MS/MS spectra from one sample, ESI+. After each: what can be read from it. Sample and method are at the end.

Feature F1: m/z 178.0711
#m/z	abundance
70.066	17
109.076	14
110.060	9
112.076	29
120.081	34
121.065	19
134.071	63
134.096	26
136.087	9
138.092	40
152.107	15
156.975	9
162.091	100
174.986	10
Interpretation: Best ion formula, uncertain: C6H12NO5+. The call may need more than this one scan. Some main peaks are unassigned, so the spectrum may be mixed. RT 1.6 min.

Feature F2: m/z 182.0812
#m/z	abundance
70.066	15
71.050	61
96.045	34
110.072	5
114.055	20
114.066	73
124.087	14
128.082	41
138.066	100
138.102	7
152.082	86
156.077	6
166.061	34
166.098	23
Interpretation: Best ion formula, uncertain: C9H12NO3+. RT 1.6 min.

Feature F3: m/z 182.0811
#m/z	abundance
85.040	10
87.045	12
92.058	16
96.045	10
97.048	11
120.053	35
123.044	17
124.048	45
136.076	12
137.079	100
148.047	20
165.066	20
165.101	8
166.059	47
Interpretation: Ion formula C9H12NO3+; adduct and structure open. Some main peaks are unassigned, so the spectrum may be mixed. RT 1.6 min.

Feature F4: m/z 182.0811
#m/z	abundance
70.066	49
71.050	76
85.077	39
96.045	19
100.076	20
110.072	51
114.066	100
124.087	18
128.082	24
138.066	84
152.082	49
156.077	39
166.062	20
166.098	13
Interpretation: Best ion formula, uncertain: C9H12NO3+. RT 1.7 min.

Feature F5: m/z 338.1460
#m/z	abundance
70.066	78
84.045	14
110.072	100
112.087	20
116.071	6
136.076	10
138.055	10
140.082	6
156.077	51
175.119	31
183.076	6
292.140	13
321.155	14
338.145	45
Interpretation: C14H20N5O5+; most likely C14H19N5O5 as [M+H]+. No structure assigned. Estimated probability 0.80. RT 1.7 min.
Annotated peaks: 70.066 C4H8N+; 84.045 C4H6NO+; 110.072 C5H8N3+; 112.087 C5H10N3+; 116.071 C5H10NO2+; 136.076 C8H10NO+; 138.055 C7H8NO2+; 140.082 C6H10N3O+ (C8H10N2O4 lost); 156.077 C6H10N3O2+ (C8H10N2O3 lost); 175.119 C6H15N4O2+ (C8H5NO3 lost); 183.076 C8H11N2O3+ (C6H9N3O2 lost); 292.140 C13H18N5O3+ (CH2O2 lost); 338.145 C14H20N5O5+ precursor

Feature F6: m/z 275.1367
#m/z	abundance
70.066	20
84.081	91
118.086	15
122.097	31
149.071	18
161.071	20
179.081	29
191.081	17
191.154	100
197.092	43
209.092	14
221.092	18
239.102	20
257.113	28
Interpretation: Small ions: 122.097 C8H12N+, 118.086 C5H12NO2+, 84.081 C5H10N+, 70.066 C4H8N+. Often a marker: 84.081 (lysine or pipecolate immonium), 70.066 (proline immonium); isomers are possible. RT 1.7 min.

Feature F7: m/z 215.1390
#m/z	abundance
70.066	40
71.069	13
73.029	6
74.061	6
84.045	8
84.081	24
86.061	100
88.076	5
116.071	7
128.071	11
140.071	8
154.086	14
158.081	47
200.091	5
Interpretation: C10H19N2O3+; most likely C10H18N2O3 as [M+H]+. No structure assigned. A better scan would help confirm this. Estimated probability 0.84. RT 1.8 min.
Chance of each structure for C10H18N2O3 [M+H]+: 4-[[(2R)-piperidine-2-carbonyl]amino]butanoic acid, O=C(O)CCCNC(=O)C1CCCCN1: 0.19; H-Pro-Val-OH, CC(C)C(NC(=O)C1CCCN1)C(=O)O: 0.05; something else: 0.76
Annotated peaks: 70.066 C4H8N+ (C6H11NO3 lost); 73.029 C3H5O2+ (C7H14N2O lost); 74.061 C3H8NO+ (C7H11NO2 lost); 84.045 C4H6NO+ (C6H13NO2 lost); 84.081 C5H10N+ (C5H9NO3 lost); 86.061 C4H8NO+ (C6H11NO2 lost); 88.076 C4H10NO+ (C6H9NO2 lost); 116.071 C5H10NO2+ (C5H9NO lost); 128.071 C6H10NO2+ (C4H9NO lost); 140.071 C7H10NO2+ (C3H9NO lost); 154.086 C8H12NO2+ (C2H7NO lost); 158.081 C7H12NO3+ (C3H7N lost)

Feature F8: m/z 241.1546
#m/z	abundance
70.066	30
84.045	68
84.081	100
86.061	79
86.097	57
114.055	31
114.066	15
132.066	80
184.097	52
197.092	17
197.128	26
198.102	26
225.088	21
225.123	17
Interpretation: C12H21N2O3+; most likely C12H20N2O3 as [M+H]+. No structure assigned. Estimated probability 0.78. RT 1.8 min.
Annotated peaks: 70.066 C4H8N+ (C8H13NO3 lost); 84.045 C4H6NO+ (C8H15NO2 lost); 84.081 C5H10N+ (C7H11NO3 lost); 86.061 C4H8NO+ (C8H13NO2 lost); 86.097 C5H12N+ (C7H9NO3 lost); 114.055 C5H8NO2+ (C7H13NO lost); 132.066 C5H10NO3+ (C7H11N lost); 184.097 C9H14NO3+ (C3H7N lost); 197.092 C9H13N2O3+ (C3H8 lost)

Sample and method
Acquired on: Q Exactive
Study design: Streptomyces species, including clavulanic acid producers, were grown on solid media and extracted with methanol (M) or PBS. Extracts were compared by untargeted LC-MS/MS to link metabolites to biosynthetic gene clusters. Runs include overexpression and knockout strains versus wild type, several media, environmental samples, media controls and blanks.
Extract: methanol
Medium: SY
Run type: medium control
Study: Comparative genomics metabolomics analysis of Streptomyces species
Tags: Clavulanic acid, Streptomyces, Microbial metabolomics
